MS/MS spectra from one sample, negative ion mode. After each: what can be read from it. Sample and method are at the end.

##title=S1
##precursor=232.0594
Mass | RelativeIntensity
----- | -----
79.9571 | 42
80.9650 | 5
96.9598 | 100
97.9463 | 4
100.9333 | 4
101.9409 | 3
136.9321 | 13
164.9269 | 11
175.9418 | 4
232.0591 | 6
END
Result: Reads as multiply charged ion. This ion alone may not settle the call. (p = 0.90). Retention 12.1 min. CE 35.

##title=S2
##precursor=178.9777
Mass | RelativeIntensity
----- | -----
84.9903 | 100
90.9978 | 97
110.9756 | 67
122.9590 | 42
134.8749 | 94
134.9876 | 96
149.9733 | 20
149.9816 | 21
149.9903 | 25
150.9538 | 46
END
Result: Reads as inorganic or metal-containing ion. (p = 0.80) The spectrum may be mixed. Retention 12.2 min. CE 35.

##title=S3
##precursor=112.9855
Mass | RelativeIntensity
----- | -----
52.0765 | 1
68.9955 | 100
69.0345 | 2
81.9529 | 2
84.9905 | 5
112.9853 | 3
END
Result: [M-H]- of C2HF3O2, probably Trifluoroacetic acid, O=C(O)C(F)(F)F. Class: Carboxylic acids and derivatives. (p = 0.81). Retention 12.0 min. CE 35.
Peak formulas, by exact mass: 112.9853 precursor; 84.9905 CF3O- (CO lost); 68.9955 CF3- (CO2 lost)
Structure candidates for C2HF3O2 [M-H]-, most likely first: Trifluoroacetic acid, O=C(O)C(F)(F)F 81%; not listed 19%

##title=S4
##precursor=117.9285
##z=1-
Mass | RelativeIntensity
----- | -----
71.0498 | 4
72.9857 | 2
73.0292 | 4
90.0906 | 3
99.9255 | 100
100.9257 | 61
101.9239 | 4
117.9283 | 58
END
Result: Reads as inorganic or metal-containing ion. (p = 0.80). Retention 12.2 min. CE 35.

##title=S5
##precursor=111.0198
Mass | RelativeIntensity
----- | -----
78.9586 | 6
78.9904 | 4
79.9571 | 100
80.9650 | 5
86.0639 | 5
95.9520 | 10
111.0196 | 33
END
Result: Reads as inorganic or metal-containing ion. (p = 0.80) The spectrum may be mixed. Retention 12.0 min. CE 35.

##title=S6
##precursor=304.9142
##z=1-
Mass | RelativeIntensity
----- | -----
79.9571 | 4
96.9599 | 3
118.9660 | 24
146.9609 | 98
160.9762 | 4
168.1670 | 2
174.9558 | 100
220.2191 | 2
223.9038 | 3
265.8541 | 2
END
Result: Reads as inorganic or metal-containing ion. (p = 0.80). Retention 12.0 min. CE 35.

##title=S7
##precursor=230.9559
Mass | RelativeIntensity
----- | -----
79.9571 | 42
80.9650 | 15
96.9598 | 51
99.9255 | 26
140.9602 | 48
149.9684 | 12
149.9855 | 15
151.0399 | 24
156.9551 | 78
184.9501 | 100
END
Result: Reads as inorganic or metal-containing ion. (p = 0.80). Retention 12.1 min. CE 35.

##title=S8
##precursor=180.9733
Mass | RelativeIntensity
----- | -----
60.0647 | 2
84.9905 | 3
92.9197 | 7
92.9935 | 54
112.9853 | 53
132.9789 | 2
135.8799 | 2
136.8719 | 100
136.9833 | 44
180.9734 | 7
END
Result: Best ion formula, uncertain: C3HF3NaO4-. This ion alone may not settle the call. (p = 0.82) The spectrum may be mixed. Retention 12.0 min. CE 35.
Peak formulas, by exact mass: 180.9734 precursor; 136.9833 C2HF3NaO2- (CO2 lost); 112.9853 C2F3O2- (CHNaO2 lost)

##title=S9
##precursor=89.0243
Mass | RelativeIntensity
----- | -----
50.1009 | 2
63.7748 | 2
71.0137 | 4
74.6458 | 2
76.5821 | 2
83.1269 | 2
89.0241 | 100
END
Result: Composition C3H5O3-; not identified further. This scan alone may not settle the call. Retention 12.1 min. CE 35.

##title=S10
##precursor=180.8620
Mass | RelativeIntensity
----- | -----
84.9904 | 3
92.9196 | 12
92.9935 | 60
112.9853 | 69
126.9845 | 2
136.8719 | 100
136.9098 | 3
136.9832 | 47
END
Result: Reads as inorganic or metal-containing ion. (p = 0.80) The spectrum may be mixed. Retention 12.0 min. CE 35.

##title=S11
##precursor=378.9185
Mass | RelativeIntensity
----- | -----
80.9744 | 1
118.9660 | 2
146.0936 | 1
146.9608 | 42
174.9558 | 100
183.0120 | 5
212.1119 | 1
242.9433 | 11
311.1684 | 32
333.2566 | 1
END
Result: Reads as inorganic or metal-containing ion. (p = 0.80). Retention 12.0 min. CE 35.

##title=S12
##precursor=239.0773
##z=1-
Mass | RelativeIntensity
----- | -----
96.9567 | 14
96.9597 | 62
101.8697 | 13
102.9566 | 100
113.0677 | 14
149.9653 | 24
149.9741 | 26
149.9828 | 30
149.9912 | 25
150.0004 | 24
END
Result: Best ion formula, uncertain: C8H15O8-. This scan alone may not settle the call. Some main peaks are unassigned, so the spectrum may be mixed. Retention 12.0 min. CE 35.

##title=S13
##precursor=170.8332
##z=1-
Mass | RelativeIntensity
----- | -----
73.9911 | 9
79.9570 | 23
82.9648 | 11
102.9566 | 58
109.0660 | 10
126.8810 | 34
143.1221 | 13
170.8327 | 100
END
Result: Reads as inorganic or metal-containing ion. This scan alone may not settle the call. (p = 0.78). Retention 12.1 min. CE 35.

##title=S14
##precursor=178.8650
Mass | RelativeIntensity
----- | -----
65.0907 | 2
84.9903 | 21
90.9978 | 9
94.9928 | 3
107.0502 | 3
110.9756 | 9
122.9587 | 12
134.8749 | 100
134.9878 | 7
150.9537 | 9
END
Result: Reads as inorganic or metal-containing ion. (p = 0.80). Retention 12.0 min. CE 35.

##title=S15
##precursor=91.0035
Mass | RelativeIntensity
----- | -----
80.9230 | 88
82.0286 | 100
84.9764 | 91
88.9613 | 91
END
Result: Reads as inorganic or metal-containing ion. (p = 0.65). Retention 12.3 min. CE 35.

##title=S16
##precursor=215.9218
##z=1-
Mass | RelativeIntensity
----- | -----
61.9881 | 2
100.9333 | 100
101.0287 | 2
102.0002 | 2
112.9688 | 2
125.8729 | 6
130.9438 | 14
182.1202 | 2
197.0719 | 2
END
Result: Reads as inorganic or metal-containing ion. (p = 0.80). Retention 12.3 min. CE 35.

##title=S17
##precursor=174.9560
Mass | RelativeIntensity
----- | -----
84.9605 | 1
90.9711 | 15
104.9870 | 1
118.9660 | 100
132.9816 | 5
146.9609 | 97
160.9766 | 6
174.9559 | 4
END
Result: Reads as calcium adduct ion (CaC3H3O6-). (p = 0.89). Retention 11.9 min. CE 35.

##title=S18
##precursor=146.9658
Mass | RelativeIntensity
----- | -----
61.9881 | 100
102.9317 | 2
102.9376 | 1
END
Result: Reads as inorganic or metal-containing ion. This scan alone may not settle the call. (p = 0.78). Retention 12.2 min. CE 35.

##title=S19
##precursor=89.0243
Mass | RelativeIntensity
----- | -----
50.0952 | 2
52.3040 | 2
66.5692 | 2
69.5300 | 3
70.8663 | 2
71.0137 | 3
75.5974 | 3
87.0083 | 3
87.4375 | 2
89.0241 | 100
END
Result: Ion C3H5O3-, likely [M-H]- of C3H6O3; structure open. Retention 12.0 min. CE 35.

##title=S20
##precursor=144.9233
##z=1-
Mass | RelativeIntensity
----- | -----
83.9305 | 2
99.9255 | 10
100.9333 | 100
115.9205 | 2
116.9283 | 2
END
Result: Reads as inorganic or metal-containing ion. (p = 0.80). Retention 11.9 min. CE 35.

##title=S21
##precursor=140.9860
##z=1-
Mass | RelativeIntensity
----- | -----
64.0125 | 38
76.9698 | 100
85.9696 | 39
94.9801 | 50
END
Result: Best ion formula, uncertain: C2H5O5S-. (p = 0.54). Retention 12.2 min. CE 35.
Peak formulas, by exact mass: 94.9801 CH3O3S- (CH2O2 lost); 76.9698 CHO2S- (CH2O2 + H2O lost)

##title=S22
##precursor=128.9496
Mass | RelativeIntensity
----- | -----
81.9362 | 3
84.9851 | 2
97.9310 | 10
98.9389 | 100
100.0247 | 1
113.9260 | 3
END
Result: Reads as inorganic or metal-containing ion. (p = 0.80). Retention 12.0 min. CE 35.

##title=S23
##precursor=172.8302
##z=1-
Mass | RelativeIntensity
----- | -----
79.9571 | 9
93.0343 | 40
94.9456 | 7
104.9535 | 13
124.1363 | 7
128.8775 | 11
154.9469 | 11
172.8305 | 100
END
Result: Reads as inorganic or metal-containing ion. (p = 0.65). Retention 12.0 min. CE 35.

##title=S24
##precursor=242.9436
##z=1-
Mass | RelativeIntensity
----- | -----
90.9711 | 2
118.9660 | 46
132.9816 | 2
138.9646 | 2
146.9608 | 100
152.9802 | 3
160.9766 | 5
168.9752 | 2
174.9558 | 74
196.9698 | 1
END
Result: Reads as inorganic or metal-containing ion. (p = 0.80). Retention 12.0 min. CE 35.

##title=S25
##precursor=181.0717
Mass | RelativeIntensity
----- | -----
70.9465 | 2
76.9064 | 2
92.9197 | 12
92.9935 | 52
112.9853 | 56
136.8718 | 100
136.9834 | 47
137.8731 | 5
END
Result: Best ion formula, uncertain: C6H13O6-. Some main peaks are unassigned, so the spectrum may be mixed. The spectrum may be mixed. Retention 11.9 min. CE 35.

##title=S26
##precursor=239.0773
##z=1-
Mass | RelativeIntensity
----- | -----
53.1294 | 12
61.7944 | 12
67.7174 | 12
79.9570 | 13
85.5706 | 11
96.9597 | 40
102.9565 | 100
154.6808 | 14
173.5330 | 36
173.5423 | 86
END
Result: Composition C8H15O8-; not identified further. This scan alone may not settle the call. Some main peaks are unassigned, so the spectrum may be mixed. Retention 12.3 min. CE 35.

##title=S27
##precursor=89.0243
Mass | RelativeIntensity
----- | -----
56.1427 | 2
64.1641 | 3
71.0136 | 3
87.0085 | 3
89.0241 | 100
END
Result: Ion C3H5O3-, likely [M-H]- of C3H6O3; structure open. Retention 12.0 min. CE 35.

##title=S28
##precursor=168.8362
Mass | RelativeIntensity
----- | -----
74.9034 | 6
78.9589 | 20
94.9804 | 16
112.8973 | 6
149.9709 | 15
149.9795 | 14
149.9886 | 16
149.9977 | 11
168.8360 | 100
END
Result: Reads as inorganic or metal-containing ion. (p = 0.80). Retention 12.0 min. CE 35.

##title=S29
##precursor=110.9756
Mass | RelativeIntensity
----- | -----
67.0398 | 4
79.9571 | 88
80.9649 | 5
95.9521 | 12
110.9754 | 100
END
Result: [M-H]- of CH4O4S, probably Methyl bisulfate, COS(=O)(=O)O. Class: Organic sulfuric acids and derivatives. (p = 0.81) The spectrum may be mixed. Retention 12.3 min. CE 35.
Peak formulas, by exact mass: 110.9754 precursor; 80.9649 HO3S- (CH2O lost)
Structure candidates for CH4O4S [M-H]-, most likely first: Methyl bisulfate, COS(=O)(=O)O 81%; not listed 19%

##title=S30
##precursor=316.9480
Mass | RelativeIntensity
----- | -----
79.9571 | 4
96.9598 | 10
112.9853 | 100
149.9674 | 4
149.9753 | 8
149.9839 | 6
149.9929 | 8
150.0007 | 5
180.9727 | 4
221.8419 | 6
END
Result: Reads as inorganic or metal-containing ion. (p = 0.80). Retention 12.2 min. CE 35.

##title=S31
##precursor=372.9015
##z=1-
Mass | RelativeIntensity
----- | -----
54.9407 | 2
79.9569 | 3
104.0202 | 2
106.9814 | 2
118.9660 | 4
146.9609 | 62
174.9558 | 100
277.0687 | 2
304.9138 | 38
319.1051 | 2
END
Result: Reads as inorganic or metal-containing ion. (p = 0.80). Retention 11.9 min. CE 35.

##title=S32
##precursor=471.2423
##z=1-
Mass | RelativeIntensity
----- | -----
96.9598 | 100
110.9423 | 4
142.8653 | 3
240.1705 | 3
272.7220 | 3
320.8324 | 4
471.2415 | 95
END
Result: Tentatively CC(CCC(=O)O)C1CCC2C3CCC4CC(OS(=O)(=O)O)CCC4(C)C3CC(O)C12C or a related isomer (C24H40O7S, [M-H]-). Class: Steroids and steroid derivatives. (p = 0.57). Retention 11.9 min. CE 35.
Peak formulas, by exact mass: 471.2415 precursor; 96.9598 HO4S-
Structure candidates for C24H40O7S [M-H]-, most likely first: Ursodeoxycholic acid 3-sulfate, CC(CCC(=O)O)C1CCC2C3C(O)CC4CC(OS(=O)(=O)O)CCC4(C)C3CCC12C 20%; Chenodeoxycholic acid sulfate, CC(CCC(=O)O)C1CCC2C3C(OS(=O)(=O)O)CC4CC(O)CCC4(C)C3CCC12C 7%; CC(CCC(=O)O)C1CCC2C3CCC4CC(OS(=O)(=O)O)CCC4(C)C3CC(O)C12C 6%; deoxycholic acid sulfate, CC(CCC(=O)OS(=O)(=O)O)C1CCC2C3C(O)CC4CCCCC4(C)C3CC(O)C12C 6%; 3-Ketopetromyzonol sulfate, CC(CCCOS(=O)(=O)O)C1CCC2C3C(O)CC4CC(=O)CCC4(C)C3CC(O)C12C 6%; not listed 55%

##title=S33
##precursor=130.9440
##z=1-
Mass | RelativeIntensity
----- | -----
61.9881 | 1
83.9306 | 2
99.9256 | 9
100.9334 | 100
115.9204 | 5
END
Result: Reads as inorganic or metal-containing ion. (p = 0.80). Retention 11.9 min. CE 35.

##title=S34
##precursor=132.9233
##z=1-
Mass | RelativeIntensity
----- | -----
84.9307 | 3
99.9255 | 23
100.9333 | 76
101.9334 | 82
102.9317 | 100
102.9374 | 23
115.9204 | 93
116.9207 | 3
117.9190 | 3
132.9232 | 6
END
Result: Reads as inorganic or metal-containing ion. (p = 0.80). Retention 12.0 min. CE 35.

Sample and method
Sample origin: Homo sapiens
Acquired on: Thermo Fusion Tribrid Orbitrap
Study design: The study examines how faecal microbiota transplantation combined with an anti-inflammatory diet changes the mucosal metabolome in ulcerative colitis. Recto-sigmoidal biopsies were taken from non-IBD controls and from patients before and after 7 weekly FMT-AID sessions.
Treatment: before FMT-AID
Clinical group: ulcerative colitis
Material: colon biopsy
This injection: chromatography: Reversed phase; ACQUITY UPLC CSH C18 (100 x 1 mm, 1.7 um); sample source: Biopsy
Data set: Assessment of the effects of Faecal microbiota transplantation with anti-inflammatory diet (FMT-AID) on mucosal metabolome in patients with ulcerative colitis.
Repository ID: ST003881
